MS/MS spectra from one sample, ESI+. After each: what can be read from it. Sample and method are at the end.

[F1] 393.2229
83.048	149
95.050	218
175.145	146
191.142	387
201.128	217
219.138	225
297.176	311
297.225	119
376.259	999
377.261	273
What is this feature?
Ion formula probably C22H33O6+. Much of the strong signal is not assigned to this ion. tR 13.2 min.

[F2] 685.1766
170.104	45
176.051	41
177.056	63	C10H9O3+
207.066	179	C11H11O4+
208.074	71
315.049	69	C16H11O7+
317.066	999	C16H13O7+
318.067	137
604.801	41
685.176	80	precursor
Best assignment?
C33H33O16+; most likely C33H32O16 as [M+H]+. No structure assigned. Class: Flavonoids. Confidence 0.82. tR 7.2 min.

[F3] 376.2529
83.049	179	C5H7O+
208.142	106	C11H18N3O+ (loss of C10H16O2)
209.131	477	C11H17N2O2+ (loss of C10H17NO)
218.131	191
275.181	289
292.201	853	C16H26N3O2+ (loss of C5H8O)
293.192	558
302.186	999	C17H24N3O2+ (loss of C4H10O)
303.184	343
358.249	112	C21H32N3O2+ (loss of H2O)
Best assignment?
Ion formula probably C21H34N3O3+. Confidence 0.63. tR 12.8 min.
Possible structures for C21H33N3O3 [M+H]+ (probability): CC(C)(C)C(=O)Nc1cc(NC(=O)C(C)(C)C)cc(NC(=O)C(C)(C)C)c1 43%; CC(C)CC(=O)Nc1cc(NC(=O)C(C)(C)C)cc(NC(=O)C(C)(C)C)c1 4%; none of these 53%

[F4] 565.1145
69.033	50	C4H5O+
85.027	71	C4H5O2+
109.028	57	C6H5O2+
127.040	143	C6H7O3+
145.047	58
159.028	62	C6H7O5+
207.068	41
231.053	56
317.066	999	C16H13O7+
318.066	127
Best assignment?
Ion formula probably C25H25O15+. This scan alone may not settle the call. Confidence 0.60. tR 7.1 min.

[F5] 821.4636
113.096	171	C7H13O+
297.178	545
309.170	249	C17H25O5+
315.193	354	C20H27O3+
333.209	227	C20H29O4+
357.211	164	C15H33O9+
375.216	999	C22H31O5+
376.223	247
393.225	571
394.233	153
Best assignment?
Ion formula probably C44H69O14+. Confidence 0.84. tR 13.2 min.

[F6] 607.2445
463.277	17
491.241	18
547.233	31
547.284	34
579.255	27	C31H40NaO9+ (loss of CO)
607.251	999	precursor
Best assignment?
Ion formula probably C32H40NaO10+. This scan alone may not settle the call. Confidence 0.75. tR 19.2 min.

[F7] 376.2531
209.128	450	C11H17N2O2+ (loss of C10H17NO)
219.146	169
275.179	226
292.201	833	C16H26N3O2+ (piece *Nc1cc(NC(=O)C(C)(C)C)cc(NC(=O)C(C)(C)C)c1)
293.183	582	C16H25N2O3+ (loss of C5H9N)
293.223	428	C17H29N2O2+ (loss of C4H5NO)
294.187	181
302.186	999	C17H24N3O2+ (loss of C4H10O)
303.188	401
358.268	163
Identity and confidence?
[M+H]+ of C21H33N3O3, probably CC(C)(C)C(=O)Nc1cc(NC(=O)C(C)(C)C)cc(NC(=O)C(C)(C)C)c1. Confidence 0.73. tR 12.8 min.
Possible structures for C21H33N3O3 [M+H]+ (probability): CC(C)(C)C(=O)Nc1cc(NC(=O)C(C)(C)C)cc(NC(=O)C(C)(C)C)c1 73%; none of these 27%

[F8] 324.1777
83.049	267	C5H7O+
107.085	152	C8H11+
135.080	79	C9H11O+ (loss of C8H15NO4)
149.064	74
149.096	999	C10H13O+ (loss of C7H13NO4)
150.100	161
173.060	84	C11H9O2+ (loss of C6H17NO3)
201.128	101	C14H17O+ (loss of C3H9NO4)
229.121	121	C15H17O2+ (loss of C2H9NO3)
247.134	394	C15H19O3+ (loss of C2H7NO2)
Annotation?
C17H26NO5+; most likely C17H22O5 as [M+NH4]+. No structure assigned. This scan alone may not settle the call. Confidence 0.71. tR 10.4 min.
Possible structures for C17H22O5 [M+NH4]+ (probability): acetoxyanthecotulide, C=C1C(=O)OCC1C(C=C(C)CC(=O)C=C(C)C)OC(C)=O 25%; CC=C(COC(C)=O)C(=O)OC1C=C(C=O)C(C)(C)C=C1C 15%; none of these 60%

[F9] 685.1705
175.041	55
207.065	999	C11H11O4+
208.069	106
317.067	160	C16H13O7+
318.072	34
351.108	75	C17H19O8+
351.155	25
369.122	142	C17H21O9+
370.116	24
Which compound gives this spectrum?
C33H33O16+; most likely C33H32O16 as [M+H]+. No structure assigned. Class: Flavonoids. This scan alone may not settle the call. Confidence 0.92. tR 8.4 min.
Possible structures for C33H32O16 [M+H]+ (probability): COc1cc(-c2oc3cc(O)cc(O)c3c(=O)c2OC2OC(COC(=O)C=Cc3cc(OC)c(O)c(OC)c3)C(O)C(O)C2O)ccc1O (in silico) 14%; none of these 86%

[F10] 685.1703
175.036	54
207.066	999	C11H11O4+
208.070	119
209.075	34
317.063	157
318.083	35
351.109	103	C17H19O8+
352.121	20
369.118	177	C17H21O9+
370.121	42
What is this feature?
C33H33O16+; most likely C33H32O16 as [M+H]+. No structure assigned. Class: Flavonoids. This scan alone may not settle the call. Confidence 0.92. tR 8.4 min.
Possible structures for C33H32O16 [M+H]+ (probability): COc1cc(-c2oc3cc(O)cc(O)c3c(=O)c2OC2OC(COC(=O)C=Cc3cc(OC)c(O)c(OC)c3)C(O)C(O)C2O)ccc1O (in silico) 14%; none of these 86%

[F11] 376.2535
208.144	55	C11H18N3O+ (loss of C10H16O2)
209.131	287
210.129	82
275.189	95
292.202	690	C16H26N3O2+ (loss of C5H8O)
293.187	665
294.190	157
302.186	999	C17H24N3O2+ (loss of C4H10O)
303.188	149
358.250	199	C21H32N3O2+ (loss of H2O)
Which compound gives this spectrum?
Ion formula probably C21H34N3O3+. Confidence 0.63. tR 12.9 min.
Possible structures for C21H33N3O3 [M+H]+ (probability): CC(C)(C)C(=O)Nc1cc(NC(=O)C(C)(C)C)cc(NC(=O)C(C)(C)C)c1 43%; CC(C)CC(=O)Nc1cc(NC(=O)C(C)(C)C)cc(NC(=O)C(C)(C)C)c1 4%; none of these 53%

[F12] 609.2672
591.258	140	C32H40NaO9+ (loss of H2O)
592.261	98
607.225	58
609.274	999
Identity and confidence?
Ion formula probably C32H42NaO10+. Confidence 0.79. tR 20.6 min.

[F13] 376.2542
209.128	41	C11H17N2O2+ (loss of C10H17NO)
230.093	34
275.182	35
292.196	97
293.185	77	C16H25N2O3+ (loss of C5H9N)
295.239	37	C17H31N2O2+ (loss of C4H3NO)
302.183	106	C17H24N3O2+ (loss of C4H10O)
315.178	38
358.247	32	C21H32N3O2+ (loss of H2O)
376.259	999	precursor
Which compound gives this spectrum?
Tentatively CC(C)(C)C(=O)Nc1cc(NC(=O)C(C)(C)C)cc(NC(=O)C(C)(C)C)c1 (C21H33N3O3, [M+H]+). Class: Benzene and substituted derivatives. This scan alone may not settle the call. Confidence 0.65. tR 12.8 min.
Possible structures for C21H33N3O3 [M+H]+ (probability): CC(C)(C)C(=O)Nc1cc(NC(=O)C(C)(C)C)cc(NC(=O)C(C)(C)C)c1 65%; none of these 35%

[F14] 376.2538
209.126	40	C11H17N2O2+ (loss of C10H17NO)
219.113	10	C12H15N2O2+ (loss of C9H19NO)
275.171	20
292.201	92	C16H26N3O2+ (piece *Nc1cc(NC(=O)C(C)(C)C)cc(NC(=O)C(C)(C)C)c1)
293.186	78
294.195	16	C19H24N3+ (loss of C2H10O3)
302.187	124	C17H24N3O2+ (loss of C4H10O)
303.190	22
358.251	24	C21H32N3O2+ (loss of H2O)
376.259	999	precursor
Which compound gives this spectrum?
[M+H]+ of C21H33N3O3, probably CC(C)(C)C(=O)Nc1cc(NC(=O)C(C)(C)C)cc(NC(=O)C(C)(C)C)c1. Class: Benzene and substituted derivatives. Confidence 0.76. tR 12.9 min.
Possible structures for C21H33N3O3 [M+H]+ (probability): CC(C)(C)C(=O)Nc1cc(NC(=O)C(C)(C)C)cc(NC(=O)C(C)(C)C)c1 76%; none of these 24%

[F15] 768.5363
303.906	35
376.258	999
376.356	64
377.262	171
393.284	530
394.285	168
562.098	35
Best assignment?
Tentatively CC(C)(C)C(=O)Nc1cc(NC(=O)C(C)(C)C)cc(NC(=O)C(C)(C)C)c1 (C21H33N3O3, [2M+NH4]+). Another ion of the same compound would help confirm this. Confidence 0.57. tR 12.8 min.

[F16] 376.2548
209.131	56
218.130	14	C12H16N3O+ (loss of C9H18O2)
275.172	19	C16H23N2O2+ (loss of C5H11NO)
292.202	94
293.189	89
294.193	14
302.185	130	C17H24N3O2+ (loss of C4H10O)
303.190	20
358.249	25	C21H32N3O2+ (loss of H2O)
376.259	999	precursor
Which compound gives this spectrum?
Ion formula probably C21H34N3O3+. Confidence 0.63. tR 12.9 min.
Possible structures for C21H33N3O3 [M+H]+ (probability): CC(C)(C)C(=O)Nc1cc(NC(=O)C(C)(C)C)cc(NC(=O)C(C)(C)C)c1 43%; CC(C)CC(=O)Nc1cc(NC(=O)C(C)(C)C)cc(NC(=O)C(C)(C)C)c1 4%; none of these 53%

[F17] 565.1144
85.029	91	C4H5O2+
99.045	39
105.018	54	C3H5O4+
109.029	97	C6H5O2+
127.040	146	C6H7O3+
145.048	58	C6H9O4+
159.028	52	C6H7O5+
207.062	48
317.064	999	C16H13O7+
318.070	128
Identity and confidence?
Ion formula probably C25H25O15+. This scan alone may not settle the call. Confidence 0.56. tR 7.1 min.

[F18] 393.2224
83.049	247	C5H7O+
95.049	519	C6H7O+
119.084	213	C9H11+
133.102	321	C10H13+
175.147	226	C13H19+
191.142	649	C13H19O+
201.127	365	C14H17O+ (loss of C8H16O5)
219.140	400
297.172	316	C16H25O5+ (loss of C6H8O)
376.259	999
Identity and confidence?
Ion formula probably C22H33O6+. Another ion of the same compound would help confirm this. Confidence 0.72. tR 13.2 min.

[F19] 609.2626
532.241	35
591.260	179	C32H40NaO9+ (loss of H2O)
592.292	67
609.271	999	precursor
What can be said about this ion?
Ion formula probably C32H42NaO10+. This scan alone may not settle the call. Confidence 0.78. tR 20.6 min.

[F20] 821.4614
113.097	258	C7H13O+
175.147	168	C13H19+
297.172	633	C16H25O5+
309.169	289	C17H25O5+
315.198	330	C20H27O3+
333.198	181
357.204	199	C22H29O4+
375.220	999	C22H31O5+
376.225	280
393.227	486	C22H33O6+
Best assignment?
Ion formula probably C44H69O14+. This scan alone may not settle the call. Confidence 0.83. tR 13.3 min.

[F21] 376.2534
208.145	10	C11H18N3O+ (loss of C10H16O2)
209.129	56	C11H17N2O2+ (loss of C10H17NO)
275.178	13	C16H23N2O2+ (loss of C5H11NO)
292.202	80
293.193	77
294.187	17	C20H24NO+ (loss of CH10N2O2)
302.187	112	C17H24N3O2+ (loss of C4H10O)
303.185	26
358.244	19
376.259	999	precursor
What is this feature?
Ion formula probably C21H34N3O3+. Confidence 0.63. tR 12.9 min.
Possible structures for C21H33N3O3 [M+H]+ (probability): CC(C)(C)C(=O)Nc1cc(NC(=O)C(C)(C)C)cc(NC(=O)C(C)(C)C)c1 43%; CC(C)CC(=O)Nc1cc(NC(=O)C(C)(C)C)cc(NC(=O)C(C)(C)C)c1 4%; none of these 53%

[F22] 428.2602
95.049	727	C6H7O+
113.096	710	C7H13O+
175.149	393	C13H19+
191.145	613	C13H19O+
201.129	999	C14H17O+
219.136	802	C14H19O2+
237.147	521	C14H21O3+ (loss of C8H17NO4)
297.171	867	C16H25O5+ (loss of C6H13NO2)
315.196	604	C20H27O3+ (loss of C2H11NO4)
375.216	501	C22H31O5+ (loss of 2 H2O + NH3)
Best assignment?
Composition C22H38NO7+; not identified further. Class: Prenol lipids. This scan alone may not settle the call. Confidence 0.94. tR 13.2 min.

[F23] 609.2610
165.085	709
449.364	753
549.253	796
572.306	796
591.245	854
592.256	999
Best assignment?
Ion formula probably C32H42NaO10+. This scan alone may not settle the call. tR 20.1 min.

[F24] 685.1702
207.067	170	C11H11O4+
208.069	62
317.068	999
318.069	136
318.159	39
319.073	36
351.132	35
369.116	87
427.117	34
685.176	60	precursor
What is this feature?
C33H33O16+; most likely C33H32O16 as [M+H]+. No structure assigned. Class: Flavonoids. Confidence 0.83. tR 7.2 min.

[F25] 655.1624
145.028	57	C9H5O2+
147.046	275	C9H7O2+
148.045	53
177.056	999	C10H9O3+
178.056	148
207.069	106
317.069	128	C9H17O12+
321.099	50
339.112	91
347.074	110
Which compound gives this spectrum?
Tentatively isorhamnetin 3-O-(6"-O-feruloyl)-glucoside, COc1cc(C=CC(=O)OCC2OC(Oc3c(-c4ccc(O)c(OC)c4)oc4cc(O)cc(O)c4c3=O)C(O)C(O)C2O)ccc1O or a related isomer (C32H30O15, [M+H]+). Class: Flavonoids. This scan alone may not settle the call. Confidence 0.52. tR 8.5 min.
Possible structures for C32H30O15 [M+H]+ (probability): isorhamnetin 3-O-(6"-O-feruloyl)-glucoside, COc1cc(C=CC(=O)OCC2OC(Oc3c(-c4ccc(O)c(OC)c4)oc4cc(O)cc(O)c4c3=O)C(O)C(O)C2O)ccc1O 17%; COc1cc(O)c2c(=O)c(OC3OC(COC(=O)C=Cc4ccc(O)c(OC)c4)C(O)C(O)C3O)c(-c3ccc(O)c(O)c3)oc2c1 (in silico) 3%; none of these 80%

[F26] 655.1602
145.028	45	C9H5O2+
147.043	152	C9H7O2+
177.055	999	C10H9O3+
178.058	83
317.068	188
318.072	26
321.104	50
339.106	160	C16H19O8+
340.113	30
347.078	30
Identity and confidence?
Tentatively isorhamnetin 3-O-(6"-O-feruloyl)-glucoside, COc1cc(C=CC(=O)OCC2OC(Oc3c(-c4ccc(O)c(OC)c4)oc4cc(O)cc(O)c4c3=O)C(O)C(O)C2O)ccc1O or a related isomer (C32H30O15, [M+H]+). This scan alone may not settle the call. Confidence 0.51. tR 8.5 min.
Possible structures for C32H30O15 [M+H]+ (probability): isorhamnetin 3-O-(6"-O-feruloyl)-glucoside, COc1cc(C=CC(=O)OCC2OC(Oc3c(-c4ccc(O)c(OC)c4)oc4cc(O)cc(O)c4c3=O)C(O)C(O)C2O)ccc1O 17%; COc1cc(O)c2c(=O)c(OC3OC(COC(=O)C=Cc4ccc(O)c(OC)c4)C(O)C(O)C3O)c(-c3ccc(O)c(O)c3)oc2c1 (in silico) 3%; none of these 80%

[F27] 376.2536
209.128	47	C11H17N2O2+ (loss of C10H17NO)
210.129	12
275.175	17	C16H23N2O2+ (loss of C5H11NO)
292.201	103	C16H26N3O2+ (loss of C5H8O)
293.189	91
294.186	22	C20H24NO+ (loss of CH10N2O2)
302.185	145	C17H24N3O2+ (loss of C4H10O)
303.193	33	C19H27O3+ (loss of C2H7N3)
358.249	36	C21H32N3O2+ (loss of H2O)
376.259	999	precursor
Identity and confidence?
Ion formula probably C21H34N3O3+. Confidence 0.63. tR 12.8 min.
Possible structures for C21H33N3O3 [M+H]+ (probability): CC(C)(C)C(=O)Nc1cc(NC(=O)C(C)(C)C)cc(NC(=O)C(C)(C)C)c1 43%; CC(C)CC(=O)Nc1cc(NC(=O)C(C)(C)C)cc(NC(=O)C(C)(C)C)c1 4%; none of these 53%

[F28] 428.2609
95.049	741	C6H7O+
113.097	578	C7H13O+
175.150	310
191.141	611	C13H19O+
201.127	999	C14H17O+
219.140	496	C14H19O2+
237.151	456	C14H21O3+ (loss of C8H17NO4)
297.179	756
315.193	509	C20H27O3+ (loss of C2H11NO4)
375.218	500	C22H31O5+ (loss of 2 H2O + NH3)
Identity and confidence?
Composition C22H38NO7+; not identified further. Class: Prenol lipids. This scan alone may not settle the call. Confidence 0.94. tR 13.2 min.

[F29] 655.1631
145.031	32
147.044	25
177.054	999	C10H9O3+
178.059	120
207.066	24
317.065	143	C16H13O7+
318.064	34
321.098	65	C16H17O7+
322.094	32
339.109	115	C16H19O8+
What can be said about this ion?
Tentatively isorhamnetin 3-O-(6"-O-feruloyl)-glucoside, COc1cc(C=CC(=O)OCC2OC(Oc3c(-c4ccc(O)c(OC)c4)oc4cc(O)cc(O)c4c3=O)C(O)C(O)C2O)ccc1O or a related isomer (C32H30O15, [M+H]+). This scan alone may not settle the call. Confidence 0.51. tR 8.6 min.
Possible structures for C32H30O15 [M+H]+ (probability): isorhamnetin 3-O-(6"-O-feruloyl)-glucoside, COc1cc(C=CC(=O)OCC2OC(Oc3c(-c4ccc(O)c(OC)c4)oc4cc(O)cc(O)c4c3=O)C(O)C(O)C2O)ccc1O 15%; none of these 85%

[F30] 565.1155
85.028	88	C4H5O2+
105.017	89	C3H5O4+
109.028	152	C6H5O2+
127.039	213	C6H7O3+
145.051	117	C6H9O4+
159.033	53
177.049	79
207.067	91	C11H11O4+
317.067	999	C16H13O7+
318.072	229
What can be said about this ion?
Ion formula probably C25H25O15+. This scan alone may not settle the call. Confidence 0.68. tR 7.1 min.

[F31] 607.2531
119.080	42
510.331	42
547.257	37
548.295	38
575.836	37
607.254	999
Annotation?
Ion formula probably C32H40NaO10+. This scan alone may not settle the call. tR 19.1 min.

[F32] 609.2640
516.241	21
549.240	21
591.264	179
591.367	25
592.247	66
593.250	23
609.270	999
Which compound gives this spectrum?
Ion formula probably C32H42NaO10+. This scan alone may not settle the call. tR 20.6 min.

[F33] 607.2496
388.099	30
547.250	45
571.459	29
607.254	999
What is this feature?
Ion formula probably C32H40NaO10+. This scan alone may not settle the call. tR 19.1 min.

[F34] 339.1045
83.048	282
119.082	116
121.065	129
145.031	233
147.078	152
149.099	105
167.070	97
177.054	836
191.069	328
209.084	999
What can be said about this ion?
Composition C16H19O8+; not identified further. This scan alone may not settle the call. Much of the strong signal is not assigned to this ion. tR 7.7 min.

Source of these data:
Organism: Eremophila yinnetharrensis
Acquired on: micrOTOF-Q II
Setting: eremean
Phylogenetic clade: h10
Material: leaf extract
Project: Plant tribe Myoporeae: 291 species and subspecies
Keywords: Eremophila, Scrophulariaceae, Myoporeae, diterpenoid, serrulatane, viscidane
